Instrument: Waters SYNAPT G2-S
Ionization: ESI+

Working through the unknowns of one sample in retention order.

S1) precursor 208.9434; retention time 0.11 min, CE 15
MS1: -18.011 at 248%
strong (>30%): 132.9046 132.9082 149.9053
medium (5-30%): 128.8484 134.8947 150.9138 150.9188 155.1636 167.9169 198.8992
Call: Reads as inorganic or metal-containing ion. A better scan would help confirm this. Estimated probability 0.78.

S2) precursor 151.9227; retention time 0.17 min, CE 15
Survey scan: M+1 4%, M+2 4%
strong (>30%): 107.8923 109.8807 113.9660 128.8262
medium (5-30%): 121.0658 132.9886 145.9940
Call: Reads as inorganic or metal-containing ion. A better scan would help confirm this. Estimated probability 0.73.

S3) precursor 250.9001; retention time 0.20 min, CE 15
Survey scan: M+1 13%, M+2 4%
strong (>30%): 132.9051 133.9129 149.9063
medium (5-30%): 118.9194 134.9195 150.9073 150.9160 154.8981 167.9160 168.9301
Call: Reads as inorganic or metal-containing ion. A better scan would help confirm this. Estimated probability 0.78.

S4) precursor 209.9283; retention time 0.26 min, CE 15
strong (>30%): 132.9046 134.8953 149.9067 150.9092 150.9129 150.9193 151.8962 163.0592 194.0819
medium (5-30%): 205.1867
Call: Reads as inorganic or metal-containing ion. A better scan would help confirm this. Estimated probability 0.78. The spectrum may be mixed.

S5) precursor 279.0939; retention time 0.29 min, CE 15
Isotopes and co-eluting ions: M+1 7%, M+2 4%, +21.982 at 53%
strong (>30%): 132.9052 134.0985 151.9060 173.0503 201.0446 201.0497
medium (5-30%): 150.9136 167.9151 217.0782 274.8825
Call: Best ion formula, uncertain: C18H16OP+. Some main peaks are unassigned, so the spectrum may be mixed.

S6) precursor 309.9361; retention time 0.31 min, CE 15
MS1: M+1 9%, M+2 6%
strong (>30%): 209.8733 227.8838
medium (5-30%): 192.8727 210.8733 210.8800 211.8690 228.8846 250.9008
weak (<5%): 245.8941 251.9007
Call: Reads as inorganic or metal-containing ion. Estimated probability 0.80.

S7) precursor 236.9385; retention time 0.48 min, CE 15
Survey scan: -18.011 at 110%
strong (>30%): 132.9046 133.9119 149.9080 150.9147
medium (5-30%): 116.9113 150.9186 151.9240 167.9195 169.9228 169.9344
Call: Reads as inorganic or metal-containing ion. Estimated probability 0.80.

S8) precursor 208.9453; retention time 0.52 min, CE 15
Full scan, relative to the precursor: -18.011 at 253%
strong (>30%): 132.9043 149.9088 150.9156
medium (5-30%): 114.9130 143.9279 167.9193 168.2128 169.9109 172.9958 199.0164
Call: Reads as inorganic or metal-containing ion. Estimated probability 0.80.

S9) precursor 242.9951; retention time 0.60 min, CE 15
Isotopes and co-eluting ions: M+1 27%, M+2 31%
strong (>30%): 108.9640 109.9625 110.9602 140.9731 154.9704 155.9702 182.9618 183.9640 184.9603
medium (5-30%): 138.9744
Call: Reads as inorganic or metal-containing ion. Estimated probability 0.80.

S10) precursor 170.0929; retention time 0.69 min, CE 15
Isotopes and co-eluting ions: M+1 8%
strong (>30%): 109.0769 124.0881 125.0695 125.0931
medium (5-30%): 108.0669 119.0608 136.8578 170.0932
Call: Ion C7H12N3O2+, likely [M+H]+ of C7H11N3O2; structure open.

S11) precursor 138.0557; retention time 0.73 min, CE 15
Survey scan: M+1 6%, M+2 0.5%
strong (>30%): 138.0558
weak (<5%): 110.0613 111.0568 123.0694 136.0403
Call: Best ion formula, uncertain: C7H8NO2+.

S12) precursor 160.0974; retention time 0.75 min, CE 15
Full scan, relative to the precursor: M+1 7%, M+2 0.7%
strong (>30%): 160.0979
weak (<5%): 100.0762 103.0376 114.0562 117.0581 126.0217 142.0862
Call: Ion C7H14NO3+, likely [M+H]+ of C7H13NO3; structure open. Estimated probability 0.74.
Structure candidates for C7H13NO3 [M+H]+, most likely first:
C2:0 N-Acyl 5-aminovaleric acid, CC(=O)NCCCCC(=O)O 0.34
COC(=O)C1CC(O)CCN1 0.05
CC(=O)C=C(O)NCC(C)O 0.04
something else 0.57
Peak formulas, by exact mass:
100.0762 C5H10NO+
114.0562 C5H8NO2+
142.0862 C7H12NO2+
160.0979 C7H14NO3+ (precursor)

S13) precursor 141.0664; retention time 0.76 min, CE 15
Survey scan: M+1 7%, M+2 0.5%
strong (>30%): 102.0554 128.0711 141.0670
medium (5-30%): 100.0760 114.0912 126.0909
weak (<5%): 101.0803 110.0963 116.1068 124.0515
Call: Ion formula C6H9N2O2+; adduct and structure open. A better scan would help confirm this. Estimated probability 0.91.
Peak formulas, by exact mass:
102.0554 C4H8NO2+
141.0670 C6H9N2O2+ (precursor)

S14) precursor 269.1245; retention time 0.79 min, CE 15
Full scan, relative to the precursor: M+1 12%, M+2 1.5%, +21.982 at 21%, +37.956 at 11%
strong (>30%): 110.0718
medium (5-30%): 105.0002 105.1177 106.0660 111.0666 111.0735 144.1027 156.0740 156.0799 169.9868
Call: Best ion formula, uncertain: C11H17N4O4+. Likely class: Carboxylic acids and derivatives. Estimated probability 0.84.
Structure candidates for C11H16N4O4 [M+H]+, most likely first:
N-Acetyl-L-carnosine, CC(=O)NCCC(=O)NC(Cc1cnc[nH]1)C(=O)O 0.31
Hydroxyprolyl-Histidine, O=C(O)C(Cc1cnc[nH]1)NC(=O)C1CC(O)CN1 0.04
something else 0.65
Peak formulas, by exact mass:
106.0660 C7H8N+
110.0718 C5H8N3+
111.0666 C4H7N4+
144.1027 C7H14NO2+

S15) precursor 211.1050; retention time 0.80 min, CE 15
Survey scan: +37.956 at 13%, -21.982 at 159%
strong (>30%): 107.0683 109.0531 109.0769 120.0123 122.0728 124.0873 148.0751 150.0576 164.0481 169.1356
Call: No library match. Formula: undetermined.

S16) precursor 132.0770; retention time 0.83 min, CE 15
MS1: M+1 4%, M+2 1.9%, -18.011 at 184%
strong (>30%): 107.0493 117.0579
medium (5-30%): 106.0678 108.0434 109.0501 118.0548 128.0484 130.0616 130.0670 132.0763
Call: Ion formula C4H10N3O2+; adduct and structure open. A better scan would help confirm this. Some main peaks are unassigned, so the spectrum may be mixed.

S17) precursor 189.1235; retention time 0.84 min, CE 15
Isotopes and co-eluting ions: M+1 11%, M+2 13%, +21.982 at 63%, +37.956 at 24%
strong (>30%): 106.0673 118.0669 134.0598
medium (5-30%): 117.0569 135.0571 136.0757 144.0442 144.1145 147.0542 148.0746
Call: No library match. Formula: undetermined.

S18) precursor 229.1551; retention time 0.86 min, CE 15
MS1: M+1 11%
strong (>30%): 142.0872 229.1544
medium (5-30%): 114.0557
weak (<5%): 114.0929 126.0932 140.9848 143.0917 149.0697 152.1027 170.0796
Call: [M+H]+ of C11H20N2O3; best candidate, uncertain: Tmap, CC(C(=O)N1CCCC1C(=O)[O-])[N+](C)(C)C. A better scan would help confirm this. Estimated probability 0.67.
Structure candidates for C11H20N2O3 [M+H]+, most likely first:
Tmap, CC(C(=O)N1CCCC1C(=O)[O-])[N+](C)(C)C 0.67
something else 0.33
Peak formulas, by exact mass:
114.0557 C5H8NO2+
142.0872 C7H12NO2+
149.0697 C8H9N2O+
229.1544 C11H21N2O3+ (precursor)

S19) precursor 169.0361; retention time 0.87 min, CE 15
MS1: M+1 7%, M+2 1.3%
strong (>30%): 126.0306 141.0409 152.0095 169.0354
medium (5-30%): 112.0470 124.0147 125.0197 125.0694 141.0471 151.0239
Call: [M+H]+ of C5H4N4O3; best candidate, uncertain: Uric acid, O=c1[nH]c(=O)c2[nH]c(O)nc2[nH]1. A better scan would help confirm this. Estimated probability 0.57.
Structure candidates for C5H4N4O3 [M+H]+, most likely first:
Uric acid, O=c1[nH]c(=O)c2[nH]c(O)nc2[nH]1 0.57
something else 0.43
Peak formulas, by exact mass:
124.0147 C4H2N3O2+
126.0306 C4H4N3O2+
141.0409 C4H5N4O2+
151.0239 C5H3N4O2+
169.0354 C5H5N4O3+ (precursor)

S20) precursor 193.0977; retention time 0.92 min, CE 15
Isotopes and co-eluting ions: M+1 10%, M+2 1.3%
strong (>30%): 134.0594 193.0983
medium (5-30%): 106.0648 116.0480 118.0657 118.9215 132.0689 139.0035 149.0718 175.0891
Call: [M+H]+ of C10H12N2O2; best candidate, uncertain: 3-Hydroxycotinine, CN1C(=O)C(O)CC1c1cccnc1. Likely class: Pyridines and derivatives. Estimated probability 0.61.
Structure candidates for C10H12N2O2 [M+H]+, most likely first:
3-Hydroxycotinine, CN1C(=O)C(O)CC1c1cccnc1 0.61
something else 0.39
Peak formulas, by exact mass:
106.0648 C7H8N+
118.0657 C8H8N+
134.0594 C8H8NO+
149.0718 C8H9N2O+
193.0983 C10H13N2O2+ (precursor)

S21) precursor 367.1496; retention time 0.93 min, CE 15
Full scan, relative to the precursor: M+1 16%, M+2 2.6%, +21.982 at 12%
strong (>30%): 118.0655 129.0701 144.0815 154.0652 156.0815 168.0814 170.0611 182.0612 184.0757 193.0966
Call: Possibly a dimer of the ion at 184.0757. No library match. Tentative formulas, best first: C17H23N2O7+, score 0.44. Small ions: 156.0815 C11H10N+, 144.0815 C10H10N+, 129.0701 C10H9+, 118.0655 C8H8N+.

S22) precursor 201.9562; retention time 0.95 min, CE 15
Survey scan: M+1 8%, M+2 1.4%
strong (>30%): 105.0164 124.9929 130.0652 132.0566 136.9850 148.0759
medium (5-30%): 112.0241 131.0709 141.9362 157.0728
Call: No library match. Formula: undetermined. Neutral losses: C2H4O2 to 141.9362.

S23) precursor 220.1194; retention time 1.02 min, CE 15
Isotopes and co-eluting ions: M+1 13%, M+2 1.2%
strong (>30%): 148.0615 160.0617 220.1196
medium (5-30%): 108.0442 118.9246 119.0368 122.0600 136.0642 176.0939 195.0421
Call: [M+H]+ of C10H13N5O; best candidate, uncertain: Zeatin, CC(=CCNc1nc[nH]c2ncnc1-2)CO. Estimated probability 0.57.
Structure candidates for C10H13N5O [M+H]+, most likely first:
Zeatin, CC(=CCNc1nc[nH]c2ncnc1-2)CO 0.57
something else 0.43
Peak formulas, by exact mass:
108.0442 C6H6NO+
122.0600 C7H8NO+
148.0615 C6H6N5+
160.0617 C7H6N5+
176.0939 C8H10N5+
220.1196 C10H14N5O+ (precursor)

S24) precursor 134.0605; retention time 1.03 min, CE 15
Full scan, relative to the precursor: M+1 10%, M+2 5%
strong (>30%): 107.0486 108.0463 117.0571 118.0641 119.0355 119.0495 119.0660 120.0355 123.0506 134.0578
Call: Best ion formula, uncertain: C8H8NO+.

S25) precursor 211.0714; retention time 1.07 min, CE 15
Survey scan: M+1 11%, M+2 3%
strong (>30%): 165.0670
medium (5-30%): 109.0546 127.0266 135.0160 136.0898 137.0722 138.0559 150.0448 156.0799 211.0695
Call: [M+H]+ of C9H10N2O4; best candidate, uncertain: 2-[(1-methyl-6-oxopyridine-3-carbonyl)amino]acetic acid, Cn1cc(C(=O)NCC(=O)O)ccc1=O. Likely class: Carboxylic acids and derivatives. A better scan would help confirm this. Estimated probability 0.58.
Structure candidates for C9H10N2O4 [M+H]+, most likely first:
2-[(1-methyl-6-oxopyridine-3-carbonyl)amino]acetic acid, Cn1cc(C(=O)NCC(=O)O)ccc1=O 0.58
something else 0.42
Peak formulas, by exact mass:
137.0722 C7H9N2O+
138.0559 C7H8NO2+
165.0670 C8H9N2O2+
211.0695 C9H11N2O4+ (precursor)

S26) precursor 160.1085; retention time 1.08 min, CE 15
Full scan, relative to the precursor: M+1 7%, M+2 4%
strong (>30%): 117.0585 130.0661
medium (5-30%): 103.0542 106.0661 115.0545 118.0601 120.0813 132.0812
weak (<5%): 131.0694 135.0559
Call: Best ion formula, uncertain: C6H14N3O2+. A better scan would help confirm this. Some main peaks are unassigned, so the spectrum may be mixed.

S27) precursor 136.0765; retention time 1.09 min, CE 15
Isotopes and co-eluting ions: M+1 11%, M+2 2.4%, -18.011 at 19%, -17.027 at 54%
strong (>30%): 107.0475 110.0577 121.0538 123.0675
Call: Best ion formula, uncertain: C8H10NO+. A better scan would help confirm this.

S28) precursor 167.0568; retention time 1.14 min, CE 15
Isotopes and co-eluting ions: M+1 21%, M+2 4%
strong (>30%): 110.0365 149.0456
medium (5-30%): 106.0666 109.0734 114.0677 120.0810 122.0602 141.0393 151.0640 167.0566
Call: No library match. Formula: undetermined. Neutral losses: H2O to 149.0456.

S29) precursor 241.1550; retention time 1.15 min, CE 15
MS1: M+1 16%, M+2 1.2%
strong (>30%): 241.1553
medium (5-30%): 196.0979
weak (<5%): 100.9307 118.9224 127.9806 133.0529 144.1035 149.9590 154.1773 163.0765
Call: Best ion formula, uncertain: C12H21N2O3+. A better scan would help confirm this.

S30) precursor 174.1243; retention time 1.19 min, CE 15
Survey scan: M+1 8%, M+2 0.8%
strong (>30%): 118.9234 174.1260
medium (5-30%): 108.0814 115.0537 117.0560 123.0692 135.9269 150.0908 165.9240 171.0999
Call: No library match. Formula: undetermined. Small ions: 108.0814 C7H10N+.
